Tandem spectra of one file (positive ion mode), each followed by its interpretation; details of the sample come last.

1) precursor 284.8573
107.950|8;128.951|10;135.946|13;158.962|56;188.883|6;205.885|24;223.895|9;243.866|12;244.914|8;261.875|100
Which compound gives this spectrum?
Likely inorganic or metal-containing ion. RT = 0.1 min

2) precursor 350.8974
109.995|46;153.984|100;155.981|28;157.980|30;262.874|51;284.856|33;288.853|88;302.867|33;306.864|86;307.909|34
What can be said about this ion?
Likely inorganic or metal-containing ion. RT = 0.1 min

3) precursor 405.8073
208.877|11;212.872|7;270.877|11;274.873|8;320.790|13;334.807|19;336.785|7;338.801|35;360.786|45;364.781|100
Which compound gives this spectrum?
Likely inorganic or metal-containing ion. RT = 0.1 min

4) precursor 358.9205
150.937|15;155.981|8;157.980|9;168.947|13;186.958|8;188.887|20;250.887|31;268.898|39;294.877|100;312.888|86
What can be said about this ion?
Likely inorganic or metal-containing ion. RT = 0.1 min

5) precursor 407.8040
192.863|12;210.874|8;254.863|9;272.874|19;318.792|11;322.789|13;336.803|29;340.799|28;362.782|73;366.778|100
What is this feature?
Likely inorganic or metal-containing ion. RT = 0.2 min

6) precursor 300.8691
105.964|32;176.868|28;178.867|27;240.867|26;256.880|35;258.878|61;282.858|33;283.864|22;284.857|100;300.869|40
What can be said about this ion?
Likely inorganic or metal-containing ion. RT = 0.2 min

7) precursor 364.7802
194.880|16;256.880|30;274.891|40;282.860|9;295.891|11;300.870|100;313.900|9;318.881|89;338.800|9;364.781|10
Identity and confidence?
Likely inorganic or metal-containing ion. RT = 0.2 min

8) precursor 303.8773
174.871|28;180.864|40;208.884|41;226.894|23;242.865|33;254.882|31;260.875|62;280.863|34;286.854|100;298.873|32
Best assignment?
Likely inorganic or metal-containing ion. RT = 0.3 min

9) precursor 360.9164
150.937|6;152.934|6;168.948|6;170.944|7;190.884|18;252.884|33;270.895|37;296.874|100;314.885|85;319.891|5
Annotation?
Likely inorganic or metal-containing ion. RT = 0.3 min

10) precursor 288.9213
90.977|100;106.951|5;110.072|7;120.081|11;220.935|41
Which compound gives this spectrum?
Likely inorganic or metal-containing ion. RT = 0.3 min

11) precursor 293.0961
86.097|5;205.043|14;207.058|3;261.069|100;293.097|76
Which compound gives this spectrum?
Ion formula probably C14H17N2O3S+. RT = 0.4 min.
Peak formulas, by exact mass: 86.097: C5H12N+ | 205.043: C10H9N2OS+ (loss of C4H8O2) | 261.069: C13H13N2O2S+ (loss of CH4O) | 293.097: C14H17N2O3S+ precursor
Candidates for C14H16N2O3S [M+H]+, with the chance of each: COC(=O)C(C)Sc1nccn1-c1cccc(OC)c1 (13%) | COC(=O)C(C)Sc1nccn1-c1ccc(OC)cc1 (4%) | something else (83%)

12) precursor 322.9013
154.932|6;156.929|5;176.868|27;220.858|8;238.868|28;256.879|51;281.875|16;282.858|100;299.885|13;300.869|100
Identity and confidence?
Likely inorganic or metal-containing ion. RT = 0.4 min

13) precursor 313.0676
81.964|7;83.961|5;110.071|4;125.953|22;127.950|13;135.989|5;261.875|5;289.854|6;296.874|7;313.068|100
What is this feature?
Likely inorganic or metal-containing ion. RT = 0.4 min

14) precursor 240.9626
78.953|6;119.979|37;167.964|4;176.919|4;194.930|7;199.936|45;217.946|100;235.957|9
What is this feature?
Likely inorganic or metal-containing ion. RT = 0.4 min

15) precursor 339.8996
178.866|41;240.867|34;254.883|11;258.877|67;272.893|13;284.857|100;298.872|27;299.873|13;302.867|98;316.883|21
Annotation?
Likely inorganic or metal-containing ion. RT = 0.4 min

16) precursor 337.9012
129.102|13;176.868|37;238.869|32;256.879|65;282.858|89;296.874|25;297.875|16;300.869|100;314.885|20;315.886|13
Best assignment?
Likely inorganic or metal-containing ion. RT = 0.4 min

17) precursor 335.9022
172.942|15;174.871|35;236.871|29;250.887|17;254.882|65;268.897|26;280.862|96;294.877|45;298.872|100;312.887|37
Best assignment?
Likely inorganic or metal-containing ion. RT = 0.5 min

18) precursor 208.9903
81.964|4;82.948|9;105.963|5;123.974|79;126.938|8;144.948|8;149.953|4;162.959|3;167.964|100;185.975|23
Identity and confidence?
Likely inorganic or metal-containing ion. RT = 0.5 min

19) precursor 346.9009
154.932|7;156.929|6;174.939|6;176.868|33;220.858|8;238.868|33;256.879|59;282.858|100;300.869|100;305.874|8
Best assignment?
Likely inorganic or metal-containing ion. RT = 0.6 min

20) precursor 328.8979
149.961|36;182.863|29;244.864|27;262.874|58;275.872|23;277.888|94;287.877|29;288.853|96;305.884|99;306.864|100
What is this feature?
Likely inorganic or metal-containing ion. RT = 0.7 min

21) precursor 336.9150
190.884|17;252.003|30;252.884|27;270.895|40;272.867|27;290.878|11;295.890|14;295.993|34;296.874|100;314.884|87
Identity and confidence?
Likely inorganic or metal-containing ion. RT = 0.7 min

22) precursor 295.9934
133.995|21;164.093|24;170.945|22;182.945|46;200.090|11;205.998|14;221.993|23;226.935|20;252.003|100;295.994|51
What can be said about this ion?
Neutral losses: CO2 to 252.003, C2H2O3 to 221.993. RT = 0.7 min

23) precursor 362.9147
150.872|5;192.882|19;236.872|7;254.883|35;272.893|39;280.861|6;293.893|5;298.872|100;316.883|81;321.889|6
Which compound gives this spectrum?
Likely inorganic or metal-containing ion. RT = 0.8 min

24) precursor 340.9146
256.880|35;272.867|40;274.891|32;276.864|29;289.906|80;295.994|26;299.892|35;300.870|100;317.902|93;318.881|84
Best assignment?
Likely inorganic or metal-containing ion. RT = 0.8 min

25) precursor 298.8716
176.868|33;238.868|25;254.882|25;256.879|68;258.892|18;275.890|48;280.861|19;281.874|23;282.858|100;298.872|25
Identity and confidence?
Likely inorganic or metal-containing ion. RT = 0.8 min

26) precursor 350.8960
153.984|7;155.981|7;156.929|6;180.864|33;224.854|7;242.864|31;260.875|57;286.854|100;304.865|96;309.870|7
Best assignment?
Likely inorganic or metal-containing ion. RT = 0.8 min

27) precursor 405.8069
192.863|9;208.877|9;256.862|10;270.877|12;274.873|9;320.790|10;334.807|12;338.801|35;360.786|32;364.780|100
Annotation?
Likely inorganic or metal-containing ion. RT = 0.9 min

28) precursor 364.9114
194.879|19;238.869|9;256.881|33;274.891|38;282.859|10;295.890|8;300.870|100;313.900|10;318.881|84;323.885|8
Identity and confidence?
Likely inorganic or metal-containing ion. RT = 1.0 min

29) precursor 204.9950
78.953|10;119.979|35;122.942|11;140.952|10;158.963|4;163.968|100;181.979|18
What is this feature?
Likely inorganic or metal-containing ion. RT = 1.0 min

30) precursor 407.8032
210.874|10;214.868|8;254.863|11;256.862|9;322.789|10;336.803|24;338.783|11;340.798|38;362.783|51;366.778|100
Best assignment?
Likely inorganic or metal-containing ion. RT = 1.0 min

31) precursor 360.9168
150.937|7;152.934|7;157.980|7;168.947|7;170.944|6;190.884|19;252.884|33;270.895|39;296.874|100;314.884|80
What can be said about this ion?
Likely inorganic or metal-containing ion. RT = 1.0 min

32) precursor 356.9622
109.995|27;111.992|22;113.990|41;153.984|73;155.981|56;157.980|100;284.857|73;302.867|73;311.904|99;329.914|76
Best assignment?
Likely inorganic or metal-containing ion. RT = 1.0 min

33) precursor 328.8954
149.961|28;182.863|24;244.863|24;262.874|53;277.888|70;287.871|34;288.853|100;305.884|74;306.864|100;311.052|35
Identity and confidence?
Likely inorganic or metal-containing ion. RT = 1.0 min

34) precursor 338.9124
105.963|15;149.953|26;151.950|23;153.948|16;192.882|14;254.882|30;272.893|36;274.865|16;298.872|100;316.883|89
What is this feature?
Likely inorganic or metal-containing ion. RT = 1.0 min

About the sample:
Organism or sample type: Escherichia coli
MS platform: Q Exactive
Strain: Nissle
Method: native metabolomics
Treatment: domoic acid
Material: culture extract
Title: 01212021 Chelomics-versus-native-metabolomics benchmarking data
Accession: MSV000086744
